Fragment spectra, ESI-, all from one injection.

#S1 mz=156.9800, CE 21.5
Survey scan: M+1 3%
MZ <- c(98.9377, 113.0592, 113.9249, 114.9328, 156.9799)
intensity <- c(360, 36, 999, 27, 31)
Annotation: Reads as inorganic or metal-containing ion. Estimated probability 0.80. Observed at 603 s.

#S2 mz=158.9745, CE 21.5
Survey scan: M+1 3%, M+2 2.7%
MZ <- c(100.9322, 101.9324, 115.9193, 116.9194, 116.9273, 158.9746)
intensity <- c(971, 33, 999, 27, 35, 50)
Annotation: Reads as inorganic or metal-containing ion. Estimated probability 0.80. Observed at 602 s.

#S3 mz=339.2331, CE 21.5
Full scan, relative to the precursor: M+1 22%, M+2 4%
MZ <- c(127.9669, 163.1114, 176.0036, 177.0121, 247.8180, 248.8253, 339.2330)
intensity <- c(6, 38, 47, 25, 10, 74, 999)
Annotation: Ion formula C23H31O2-; adduct and structure open. Observed at 601 s.

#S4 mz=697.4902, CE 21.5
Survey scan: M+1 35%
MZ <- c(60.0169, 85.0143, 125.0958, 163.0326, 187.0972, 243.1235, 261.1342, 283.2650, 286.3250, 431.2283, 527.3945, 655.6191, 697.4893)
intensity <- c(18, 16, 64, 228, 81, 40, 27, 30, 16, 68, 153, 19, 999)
annotation <- c(NA, NA, NA, NA, "C9H15O4-", "C12H19O5-", "C12H21O6-", "C18H35O2-", NA, "C21H35O9-", "C30H55O7-", NA, "precursor")
Annotation: Ion formula C39H69O10-; adduct and structure open. Class: Glycerolipids. A better scan would help confirm this. Estimated probability 0.95. Observed at 606 s.

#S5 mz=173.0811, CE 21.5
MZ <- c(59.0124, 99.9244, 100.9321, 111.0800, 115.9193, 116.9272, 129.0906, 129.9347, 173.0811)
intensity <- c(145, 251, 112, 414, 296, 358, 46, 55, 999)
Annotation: Reads as inorganic or metal-containing ion. Estimated probability 0.80. Observed at 602 s.

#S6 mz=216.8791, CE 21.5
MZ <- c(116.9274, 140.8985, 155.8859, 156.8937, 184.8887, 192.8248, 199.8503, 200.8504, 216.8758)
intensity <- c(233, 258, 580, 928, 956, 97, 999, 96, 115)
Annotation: Reads as inorganic or metal-containing ion. Estimated probability 0.80. The spectrum may be mixed. Observed at 606 s.

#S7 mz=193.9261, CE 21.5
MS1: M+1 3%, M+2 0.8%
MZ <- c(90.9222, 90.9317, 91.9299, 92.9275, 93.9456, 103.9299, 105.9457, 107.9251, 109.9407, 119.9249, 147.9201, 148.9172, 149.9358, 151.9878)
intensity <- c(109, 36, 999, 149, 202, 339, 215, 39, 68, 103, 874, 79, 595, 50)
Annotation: Reads as inorganic or metal-containing ion. Estimated probability 0.80. Observed at 601 s.

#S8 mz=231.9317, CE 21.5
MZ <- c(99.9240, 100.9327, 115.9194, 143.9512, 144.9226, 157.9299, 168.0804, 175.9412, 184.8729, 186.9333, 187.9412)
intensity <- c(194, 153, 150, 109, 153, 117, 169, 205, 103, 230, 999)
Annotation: Reads as inorganic or metal-containing ion. Estimated probability 0.80. The spectrum may be mixed. Observed at 600 s.

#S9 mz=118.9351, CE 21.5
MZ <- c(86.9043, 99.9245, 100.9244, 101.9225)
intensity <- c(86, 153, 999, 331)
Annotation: Reads as inorganic or metal-containing ion. A better scan would help confirm this. Estimated probability 0.78. The spectrum may be mixed. Observed at 605 s.

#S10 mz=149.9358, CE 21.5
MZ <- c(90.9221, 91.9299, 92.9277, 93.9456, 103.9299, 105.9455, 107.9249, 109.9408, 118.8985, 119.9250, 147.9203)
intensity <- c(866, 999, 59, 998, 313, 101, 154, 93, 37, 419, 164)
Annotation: Reads as inorganic or metal-containing ion. Estimated probability 0.80. Observed at 601 s.

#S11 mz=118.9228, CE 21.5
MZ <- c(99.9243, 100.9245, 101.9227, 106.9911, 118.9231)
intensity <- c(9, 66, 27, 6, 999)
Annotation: Reads as inorganic or metal-containing ion. Estimated probability 0.80. Observed at 603 s.

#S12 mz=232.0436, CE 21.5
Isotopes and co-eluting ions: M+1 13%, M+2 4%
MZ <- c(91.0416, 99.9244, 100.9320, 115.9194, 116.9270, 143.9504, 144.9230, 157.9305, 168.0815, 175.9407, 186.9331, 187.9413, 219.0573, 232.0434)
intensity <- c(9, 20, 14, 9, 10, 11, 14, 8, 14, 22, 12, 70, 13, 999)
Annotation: Reads as inorganic or metal-containing ion. Estimated probability 0.80. Observed at 607 s.

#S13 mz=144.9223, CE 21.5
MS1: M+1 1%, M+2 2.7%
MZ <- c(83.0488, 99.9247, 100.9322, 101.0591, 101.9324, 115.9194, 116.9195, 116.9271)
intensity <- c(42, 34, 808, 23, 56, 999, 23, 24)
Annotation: Reads as inorganic or metal-containing ion. Estimated probability 0.80. Observed at 604 s.

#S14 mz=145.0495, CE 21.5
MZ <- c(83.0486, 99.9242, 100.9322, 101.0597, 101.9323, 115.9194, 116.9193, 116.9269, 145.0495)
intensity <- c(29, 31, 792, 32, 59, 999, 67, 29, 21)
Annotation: Reads as inorganic or metal-containing ion. Estimated probability 0.80. The spectrum may be mixed. Observed at 603 s.

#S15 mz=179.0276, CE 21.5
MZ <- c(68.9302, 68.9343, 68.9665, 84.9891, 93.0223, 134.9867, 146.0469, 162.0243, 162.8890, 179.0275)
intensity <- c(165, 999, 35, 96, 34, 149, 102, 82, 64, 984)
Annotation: Reads as inorganic or metal-containing ion. Estimated probability 0.65. Observed at 605 s.

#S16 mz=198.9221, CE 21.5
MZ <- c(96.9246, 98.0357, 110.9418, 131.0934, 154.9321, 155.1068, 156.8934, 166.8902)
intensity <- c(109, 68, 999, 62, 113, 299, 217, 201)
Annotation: Reads as inorganic or metal-containing ion. Estimated probability 0.80. The spectrum may be mixed. Observed at 604 s.

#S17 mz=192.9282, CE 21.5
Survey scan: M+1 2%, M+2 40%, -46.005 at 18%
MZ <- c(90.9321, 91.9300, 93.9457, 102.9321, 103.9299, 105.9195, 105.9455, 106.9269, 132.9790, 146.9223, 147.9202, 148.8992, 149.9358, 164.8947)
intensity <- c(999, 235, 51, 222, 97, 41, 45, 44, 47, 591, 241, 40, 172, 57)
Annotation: Reads as inorganic or metal-containing ion. Estimated probability 0.80. Observed at 603 s.

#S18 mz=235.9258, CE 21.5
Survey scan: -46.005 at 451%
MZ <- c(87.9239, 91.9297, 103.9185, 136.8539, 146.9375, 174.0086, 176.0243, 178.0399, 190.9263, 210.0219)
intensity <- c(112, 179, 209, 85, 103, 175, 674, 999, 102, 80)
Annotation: Reads as inorganic or metal-containing ion. Estimated probability 0.80. Observed at 600 s.

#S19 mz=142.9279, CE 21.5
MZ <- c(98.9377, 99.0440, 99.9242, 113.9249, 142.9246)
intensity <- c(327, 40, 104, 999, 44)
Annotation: Reads as inorganic or metal-containing ion. Estimated probability 0.80. Observed at 601 s.

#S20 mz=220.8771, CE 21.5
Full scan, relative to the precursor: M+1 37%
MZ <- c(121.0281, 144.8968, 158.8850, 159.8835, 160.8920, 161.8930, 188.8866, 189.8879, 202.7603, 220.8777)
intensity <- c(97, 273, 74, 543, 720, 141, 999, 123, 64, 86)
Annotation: Reads as inorganic or metal-containing ion. Estimated probability 0.80. Observed at 606 s.

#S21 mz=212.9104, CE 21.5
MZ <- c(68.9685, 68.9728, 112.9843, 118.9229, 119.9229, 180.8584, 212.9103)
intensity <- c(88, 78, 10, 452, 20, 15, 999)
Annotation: Reads as inorganic or metal-containing ion. Estimated probability 0.80. Observed at 606 s.

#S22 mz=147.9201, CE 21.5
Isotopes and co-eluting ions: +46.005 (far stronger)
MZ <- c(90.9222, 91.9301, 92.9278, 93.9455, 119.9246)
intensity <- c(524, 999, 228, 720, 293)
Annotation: Reads as inorganic or metal-containing ion. Estimated probability 0.80. Observed at 601 s.

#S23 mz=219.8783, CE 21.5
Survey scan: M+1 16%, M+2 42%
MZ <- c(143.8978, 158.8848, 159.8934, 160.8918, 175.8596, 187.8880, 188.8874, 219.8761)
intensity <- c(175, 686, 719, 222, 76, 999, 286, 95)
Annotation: Reads as inorganic or metal-containing ion. Estimated probability 0.80. Observed at 606 s.

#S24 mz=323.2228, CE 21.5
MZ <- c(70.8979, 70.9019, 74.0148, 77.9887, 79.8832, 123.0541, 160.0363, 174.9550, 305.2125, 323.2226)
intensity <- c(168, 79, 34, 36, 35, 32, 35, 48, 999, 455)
annotation <- c(NA, NA, NA, NA, NA, NA, NA, NA, "C19H29O3- loss of H2O", "precursor")
Annotation: C19H31O4-; most likely C19H32O4 as [M-H]-. No structure assigned. A better scan would help confirm this. Estimated probability 0.79. Observed at 605 s.
Candidates for C19H32O4 [M-H]-, with the chance of each: CC12CCC3C(CCC4CCCCC43C)C1C(O)(O)C(O)(O)C2: 8% | not listed: 92%

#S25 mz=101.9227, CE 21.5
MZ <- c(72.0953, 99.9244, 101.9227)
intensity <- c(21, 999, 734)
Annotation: Reads as inorganic or metal-containing ion. A better scan would help confirm this. Estimated probability 0.78. The spectrum may be mixed. Observed at 602 s.

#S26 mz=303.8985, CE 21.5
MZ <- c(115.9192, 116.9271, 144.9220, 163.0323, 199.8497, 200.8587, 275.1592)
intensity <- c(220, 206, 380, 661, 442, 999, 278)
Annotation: Reads as inorganic or metal-containing ion. Estimated probability 0.80. Observed at 607 s.

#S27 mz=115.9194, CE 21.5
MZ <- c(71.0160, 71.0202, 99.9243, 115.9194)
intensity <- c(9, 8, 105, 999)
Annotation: Reads as inorganic or metal-containing ion. A better scan would help confirm this. Estimated probability 0.78. Observed at 602 s.

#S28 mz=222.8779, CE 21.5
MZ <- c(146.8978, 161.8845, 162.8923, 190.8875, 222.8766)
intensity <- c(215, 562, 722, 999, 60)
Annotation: Reads as inorganic or metal-containing ion. Estimated probability 0.80. Observed at 601 s.

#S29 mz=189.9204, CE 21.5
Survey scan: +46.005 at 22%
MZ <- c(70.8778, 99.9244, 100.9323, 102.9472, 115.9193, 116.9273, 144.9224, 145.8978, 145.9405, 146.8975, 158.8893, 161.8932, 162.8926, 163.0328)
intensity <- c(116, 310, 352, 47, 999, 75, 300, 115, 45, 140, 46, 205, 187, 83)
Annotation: Reads as inorganic or metal-containing ion. Estimated probability 0.80. Observed at 599 s.

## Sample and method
Source: Solanum lycopersicum
Mass spectrometer: Thermo Q Exactive Plus Orbitrap
Study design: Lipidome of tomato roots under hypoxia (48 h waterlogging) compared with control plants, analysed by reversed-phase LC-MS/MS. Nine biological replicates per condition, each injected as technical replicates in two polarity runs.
Run details: method: C30 reversed phase, negative mode; extract: isopropanol/chloroform/methanol lipid extraction; material: roots; strain: Moneymaker; treatment: control (no waterlogging)
Title: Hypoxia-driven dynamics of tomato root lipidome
